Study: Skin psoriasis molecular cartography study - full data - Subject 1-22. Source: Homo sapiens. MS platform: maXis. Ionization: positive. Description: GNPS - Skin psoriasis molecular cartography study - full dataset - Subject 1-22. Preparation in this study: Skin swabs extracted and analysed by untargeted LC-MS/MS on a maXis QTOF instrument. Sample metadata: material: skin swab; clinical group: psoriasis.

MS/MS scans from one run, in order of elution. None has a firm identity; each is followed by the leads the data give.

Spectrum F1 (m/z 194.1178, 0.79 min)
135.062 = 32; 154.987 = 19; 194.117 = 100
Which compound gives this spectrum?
Composition C11H16NO2+; not identified further. A better scan would help confirm this.

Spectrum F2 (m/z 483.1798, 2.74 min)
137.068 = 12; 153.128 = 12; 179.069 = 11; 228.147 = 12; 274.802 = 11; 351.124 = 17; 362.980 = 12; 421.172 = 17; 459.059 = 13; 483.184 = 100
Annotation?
Tentative composition C21H32NaO11+. This ion alone may not settle the call.

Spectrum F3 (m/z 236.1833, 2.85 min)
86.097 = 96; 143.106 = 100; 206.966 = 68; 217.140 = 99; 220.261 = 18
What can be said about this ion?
Tentative composition C14H23N2O+. What was isolated is the M+1 isotope of that ion.
